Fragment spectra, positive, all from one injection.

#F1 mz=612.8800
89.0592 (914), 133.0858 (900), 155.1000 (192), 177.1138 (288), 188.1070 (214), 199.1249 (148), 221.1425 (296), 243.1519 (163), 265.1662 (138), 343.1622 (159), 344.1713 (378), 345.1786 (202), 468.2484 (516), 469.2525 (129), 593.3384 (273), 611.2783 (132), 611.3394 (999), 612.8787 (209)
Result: Small ions: 133.0858 C6H13O3+, 89.0592 C4H9O2+. Retention 3.7 min.

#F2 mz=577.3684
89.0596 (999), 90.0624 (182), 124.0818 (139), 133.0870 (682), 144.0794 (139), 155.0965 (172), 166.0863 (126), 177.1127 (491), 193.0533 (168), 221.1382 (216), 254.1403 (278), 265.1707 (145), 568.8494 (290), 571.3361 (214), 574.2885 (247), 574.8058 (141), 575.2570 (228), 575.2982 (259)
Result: Small ions: 166.0863 C9H12NO2+, 89.0596 C4H9O2+. Retention 3.7 min.

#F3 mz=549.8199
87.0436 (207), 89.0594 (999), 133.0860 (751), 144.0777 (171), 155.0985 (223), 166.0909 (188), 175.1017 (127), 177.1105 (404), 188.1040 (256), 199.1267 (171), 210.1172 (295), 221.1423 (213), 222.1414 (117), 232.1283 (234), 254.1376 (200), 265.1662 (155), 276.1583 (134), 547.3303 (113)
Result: Small ions: 133.0860 C6H13O3+, 89.0594 C4H9O2+, 87.0436 C4H7O2+. Retention 3.7 min.

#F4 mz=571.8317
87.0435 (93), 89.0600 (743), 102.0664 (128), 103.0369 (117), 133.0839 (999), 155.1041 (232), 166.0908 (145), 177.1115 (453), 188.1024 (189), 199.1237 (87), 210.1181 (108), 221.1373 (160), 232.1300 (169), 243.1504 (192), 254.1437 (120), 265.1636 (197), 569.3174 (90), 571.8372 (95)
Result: Small ions: 89.0600 C4H9O2+, 87.0435 C4H7O2+. Retention 3.7 min.

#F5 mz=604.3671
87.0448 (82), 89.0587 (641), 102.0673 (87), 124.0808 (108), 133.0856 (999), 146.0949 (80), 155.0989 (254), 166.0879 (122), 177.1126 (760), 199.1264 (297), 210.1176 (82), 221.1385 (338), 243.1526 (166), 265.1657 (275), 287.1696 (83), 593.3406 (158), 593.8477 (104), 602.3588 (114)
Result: Ion formula probably C30H54NO11+. This scan alone may not settle the call. Retention 3.7 min.
Fragment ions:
- 87.0448: C4H7O2+
- 89.0587: C4H9O2+
- 133.0856: C6H13O3+
- 177.1126: C8H17O4+
- 221.1385: C10H21O5+

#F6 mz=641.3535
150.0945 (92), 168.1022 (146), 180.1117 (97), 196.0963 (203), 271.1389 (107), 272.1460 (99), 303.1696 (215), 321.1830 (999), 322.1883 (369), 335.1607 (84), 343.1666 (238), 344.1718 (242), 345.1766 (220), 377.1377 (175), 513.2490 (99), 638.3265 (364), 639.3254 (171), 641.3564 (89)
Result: Ion formula probably C34H49N4O8+. This ion alone may not settle the call. Retention 3.6 min.
Fragment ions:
- 168.1022: C9H14NO2+
- 196.0963: C10H14NO3+
- 272.1460: C8H22N3O7+
- 303.1696: C17H23N2O3+
- 321.1830: C20H23N3O+•
- 335.1607: C17H23N2O5+
- 343.1666: C22H21N3O+•
- 344.1718: C19H24N2O4+•
- 345.1766: C14H25N4O6+
- 377.1377: C23H21O5+
- 513.2490: C29H37O8+
- 641.3564: C34H49N4O8+ (precursor)

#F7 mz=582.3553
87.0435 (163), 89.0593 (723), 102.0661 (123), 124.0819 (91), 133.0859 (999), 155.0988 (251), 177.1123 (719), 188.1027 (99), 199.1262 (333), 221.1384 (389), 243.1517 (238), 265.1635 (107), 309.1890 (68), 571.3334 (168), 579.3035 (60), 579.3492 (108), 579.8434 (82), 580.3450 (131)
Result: Small ions: 133.0859 C6H13O3+, 102.0661 C3H8N3O+, 89.0593 C4H9O2+, 87.0435 C4H7O2+. Retention 3.7 min.

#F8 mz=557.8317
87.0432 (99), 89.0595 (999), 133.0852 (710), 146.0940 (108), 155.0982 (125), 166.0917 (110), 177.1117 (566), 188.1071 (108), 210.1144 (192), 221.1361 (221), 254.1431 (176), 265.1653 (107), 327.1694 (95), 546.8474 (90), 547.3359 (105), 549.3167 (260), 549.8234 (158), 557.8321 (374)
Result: Small ions: 89.0595 C4H9O2+. Retention 3.7 min.

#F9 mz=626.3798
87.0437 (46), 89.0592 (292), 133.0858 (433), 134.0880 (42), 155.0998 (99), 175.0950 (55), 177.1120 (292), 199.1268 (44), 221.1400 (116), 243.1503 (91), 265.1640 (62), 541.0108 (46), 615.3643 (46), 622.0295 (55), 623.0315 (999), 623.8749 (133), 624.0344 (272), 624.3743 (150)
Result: Small ions: 133.0858 C6H13O3+, 89.0592 C4H9O2+. Retention 3.8 min.

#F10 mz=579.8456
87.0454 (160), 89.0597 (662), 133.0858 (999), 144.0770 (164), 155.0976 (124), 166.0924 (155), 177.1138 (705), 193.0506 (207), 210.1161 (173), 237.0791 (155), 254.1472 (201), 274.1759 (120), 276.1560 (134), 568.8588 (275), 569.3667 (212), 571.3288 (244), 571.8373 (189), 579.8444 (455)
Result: Small ions: 133.0858 C6H13O3+, 89.0597 C4H9O2+. Retention 3.7 min.

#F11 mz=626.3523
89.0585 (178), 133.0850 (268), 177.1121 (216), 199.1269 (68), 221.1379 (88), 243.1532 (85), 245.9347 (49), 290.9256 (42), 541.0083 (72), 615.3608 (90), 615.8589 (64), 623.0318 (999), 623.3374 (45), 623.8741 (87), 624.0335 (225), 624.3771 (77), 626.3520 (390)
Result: Ion formula probably C30H53NNaO11+. This ion alone may not settle the call. Much of the strong signal is not assigned to this ion. Retention 3.8 min.

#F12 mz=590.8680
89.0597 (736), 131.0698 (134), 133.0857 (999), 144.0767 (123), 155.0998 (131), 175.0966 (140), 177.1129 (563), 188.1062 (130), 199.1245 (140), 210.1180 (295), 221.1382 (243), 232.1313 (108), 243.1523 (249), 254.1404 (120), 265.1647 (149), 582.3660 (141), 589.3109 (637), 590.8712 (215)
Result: Small ions: 144.0767 C5H10N3O2+, 133.0857 C6H13O3+, 131.0698 C6H11O3+, 89.0597 C4H9O2+. Retention 3.7 min.

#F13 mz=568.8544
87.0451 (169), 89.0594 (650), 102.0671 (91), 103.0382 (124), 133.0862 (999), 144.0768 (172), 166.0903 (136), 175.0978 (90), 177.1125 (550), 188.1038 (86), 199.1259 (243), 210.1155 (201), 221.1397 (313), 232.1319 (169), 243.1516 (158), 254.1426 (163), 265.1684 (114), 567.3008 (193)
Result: Small ions: 144.0768 C5H10N3O2+, 133.0862 C6H13O3+, 103.0382 C4H7O3+, 89.0594 C4H9O2+. Retention 3.7 min.

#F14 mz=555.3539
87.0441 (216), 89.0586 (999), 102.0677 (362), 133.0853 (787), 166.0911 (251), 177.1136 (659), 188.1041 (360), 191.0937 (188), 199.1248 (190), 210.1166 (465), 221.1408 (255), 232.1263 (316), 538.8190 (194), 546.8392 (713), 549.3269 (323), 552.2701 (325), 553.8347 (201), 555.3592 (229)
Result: Ion formula probably C30H51O9+. This scan alone may not settle the call. Retention 3.7 min.

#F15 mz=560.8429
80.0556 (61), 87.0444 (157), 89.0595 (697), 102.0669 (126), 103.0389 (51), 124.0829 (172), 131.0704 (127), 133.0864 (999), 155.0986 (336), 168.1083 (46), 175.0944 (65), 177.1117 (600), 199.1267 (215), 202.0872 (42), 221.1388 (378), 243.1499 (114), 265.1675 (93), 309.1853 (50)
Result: Small ions: 133.0864 C6H13O3+, 131.0704 C6H11O3+, 103.0389 C4H7O3+, 89.0595 C4H9O2+, 87.0444 C4H7O2+. Retention 3.7 min.

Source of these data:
Organism or sample type: Homo sapiens
Mass spectrometer: maXis impact HD
Material: stool (fecal swab)
Extract: 90% ethanol-water
Method: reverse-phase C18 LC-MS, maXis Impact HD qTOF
Dataset: American Gut Phase 1 - Metabolomics
